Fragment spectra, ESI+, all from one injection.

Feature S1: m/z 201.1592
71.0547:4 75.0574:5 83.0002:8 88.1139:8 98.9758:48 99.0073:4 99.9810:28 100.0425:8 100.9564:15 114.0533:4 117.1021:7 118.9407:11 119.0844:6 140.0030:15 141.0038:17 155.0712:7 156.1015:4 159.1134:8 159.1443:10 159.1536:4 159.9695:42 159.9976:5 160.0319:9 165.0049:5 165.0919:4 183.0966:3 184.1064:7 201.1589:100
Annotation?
Neutral losses: C3H6 to 159.1134. Low-mass fragments fit 117.1021 C5H13N2O+. No formula scored well. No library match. RT 126 s.

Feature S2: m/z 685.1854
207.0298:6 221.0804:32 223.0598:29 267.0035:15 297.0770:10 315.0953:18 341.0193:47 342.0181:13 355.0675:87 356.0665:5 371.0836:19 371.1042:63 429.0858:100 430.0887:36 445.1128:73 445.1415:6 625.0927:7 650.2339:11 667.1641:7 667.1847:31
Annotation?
Likely siloxane background ion. RT 283 s.

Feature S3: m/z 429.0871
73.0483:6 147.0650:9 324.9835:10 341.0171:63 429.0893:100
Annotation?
Likely siloxane background ion. RT 232 s.

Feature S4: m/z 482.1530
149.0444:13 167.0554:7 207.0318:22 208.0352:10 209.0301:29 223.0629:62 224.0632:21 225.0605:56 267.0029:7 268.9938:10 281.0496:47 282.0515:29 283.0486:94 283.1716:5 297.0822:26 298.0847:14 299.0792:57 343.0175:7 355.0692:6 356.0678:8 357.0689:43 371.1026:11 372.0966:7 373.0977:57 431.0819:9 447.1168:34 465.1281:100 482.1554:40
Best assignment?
Neutral losses: NH3 to 465.1281, H2O + NH3 to 447.1168. No formula scored well. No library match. RT 127 s.

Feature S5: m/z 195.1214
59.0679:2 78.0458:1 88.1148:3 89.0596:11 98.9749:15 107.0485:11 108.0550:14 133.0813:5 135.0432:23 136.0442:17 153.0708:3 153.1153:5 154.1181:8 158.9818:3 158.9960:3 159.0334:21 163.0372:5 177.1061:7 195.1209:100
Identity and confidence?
Low-mass fragments fit 89.0596 C4H9O2+. Often a marker: 89.0596 (polyethylene glycol unit); isomers are possible. No formula scored well. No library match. RT 141 s.

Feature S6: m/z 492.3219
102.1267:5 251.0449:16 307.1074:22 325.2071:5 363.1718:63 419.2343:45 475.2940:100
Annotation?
[M+NH4]+ of C28H43O4P, probably bis(2,4-ditert-butylphenyl) hydrogen phosphate, CC(C)(C)c1ccc(OP(=O)(O)Oc2ccc(C(C)(C)C)cc2C(C)(C)C)c(C(C)(C)C)c1. Likely class: Organic phosphoric acids and derivatives. RT 164 s.
Candidates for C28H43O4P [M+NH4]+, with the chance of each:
- bis(2,4-ditert-butylphenyl) hydrogen phosphate, CC(C)(C)c1ccc(OP(=O)(O)Oc2ccc(C(C)(C)C)cc2C(C)(C)C)c(C(C)(C)C)c1: 0.73
- something else: 0.27
Peaks:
- 251.0449 C12H12O4P+
- 307.1074 C16H20O4P+
- 363.1718 C20H28O4P+
- 419.2343 C24H36O4P+ (loss of C4H11N)
- 475.2940 C28H44O4P+ (loss of NH3)

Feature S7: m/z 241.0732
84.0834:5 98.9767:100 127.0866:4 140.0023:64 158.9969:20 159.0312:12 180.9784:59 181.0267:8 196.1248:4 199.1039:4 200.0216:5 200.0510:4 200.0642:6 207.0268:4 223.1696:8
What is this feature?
Likely metal adduct ion. RT 231 s.

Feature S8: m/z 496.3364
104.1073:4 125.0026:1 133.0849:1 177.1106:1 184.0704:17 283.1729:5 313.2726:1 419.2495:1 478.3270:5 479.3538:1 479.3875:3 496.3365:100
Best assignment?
Ion formula C24H51NO7P+; adduct and structure open. RT 93 s.

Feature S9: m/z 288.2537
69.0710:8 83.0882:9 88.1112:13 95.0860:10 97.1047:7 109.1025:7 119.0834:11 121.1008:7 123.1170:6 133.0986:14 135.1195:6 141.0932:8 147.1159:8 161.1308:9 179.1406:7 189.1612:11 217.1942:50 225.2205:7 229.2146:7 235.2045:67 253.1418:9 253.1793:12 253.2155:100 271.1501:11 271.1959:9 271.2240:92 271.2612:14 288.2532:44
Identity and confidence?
Low-mass fragments fit 88.1112 C5H14N+. No formula scored well. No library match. RT 142 s.

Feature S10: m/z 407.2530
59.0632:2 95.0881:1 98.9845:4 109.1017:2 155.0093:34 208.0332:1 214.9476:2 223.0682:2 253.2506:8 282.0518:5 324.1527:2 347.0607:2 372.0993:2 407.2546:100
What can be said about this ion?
Ranked ion formulas (unconfirmed): C20H40O6P+ (40% of fragment height). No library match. RT 110 s.

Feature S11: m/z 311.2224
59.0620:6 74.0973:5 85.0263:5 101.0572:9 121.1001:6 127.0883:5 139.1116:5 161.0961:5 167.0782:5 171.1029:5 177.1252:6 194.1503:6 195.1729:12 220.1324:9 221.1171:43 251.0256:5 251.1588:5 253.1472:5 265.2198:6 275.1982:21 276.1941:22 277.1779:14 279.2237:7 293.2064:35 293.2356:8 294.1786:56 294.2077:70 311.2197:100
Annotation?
Ion formula probably C18H31O4+. RT 130 s.

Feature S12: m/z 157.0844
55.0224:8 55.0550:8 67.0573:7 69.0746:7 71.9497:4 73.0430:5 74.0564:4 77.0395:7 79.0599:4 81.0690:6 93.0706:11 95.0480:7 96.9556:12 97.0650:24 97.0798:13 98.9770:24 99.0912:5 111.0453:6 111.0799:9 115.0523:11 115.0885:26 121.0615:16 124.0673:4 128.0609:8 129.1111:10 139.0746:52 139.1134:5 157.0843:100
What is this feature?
Neutral losses: H2O to 139.0746, CH2O2 to 111.0799. Low-mass fragments fit 99.0912 C5H11N2+, 97.0650 C6H9O+, 81.0690 C6H9+. No formula scored well. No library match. RT 155 s.

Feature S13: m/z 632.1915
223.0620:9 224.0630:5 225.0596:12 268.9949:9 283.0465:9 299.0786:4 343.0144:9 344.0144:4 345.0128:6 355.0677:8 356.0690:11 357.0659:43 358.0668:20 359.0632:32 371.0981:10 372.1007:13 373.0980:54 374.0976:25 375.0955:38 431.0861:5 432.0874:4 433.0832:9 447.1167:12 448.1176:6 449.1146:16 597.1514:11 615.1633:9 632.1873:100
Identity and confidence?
Neutral losses: NH3 to 615.1633. Ranked ion formulas (unconfirmed): C25H34N3O16+ (100% of fragment height). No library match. RT 229 s.

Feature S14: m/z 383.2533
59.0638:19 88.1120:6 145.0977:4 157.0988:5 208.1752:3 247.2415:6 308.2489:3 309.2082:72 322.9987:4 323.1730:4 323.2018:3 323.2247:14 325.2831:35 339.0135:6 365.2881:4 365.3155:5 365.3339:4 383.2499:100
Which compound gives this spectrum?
Ion formula probably C20H40KO4+. This ion alone may not settle the call. RT 187 s.

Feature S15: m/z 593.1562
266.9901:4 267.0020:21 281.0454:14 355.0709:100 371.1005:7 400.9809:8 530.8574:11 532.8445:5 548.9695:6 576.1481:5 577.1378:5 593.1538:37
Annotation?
Likely siloxane background ion. RT 234 s.

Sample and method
Sample: material: standard lipid mix; run type: standard
Title: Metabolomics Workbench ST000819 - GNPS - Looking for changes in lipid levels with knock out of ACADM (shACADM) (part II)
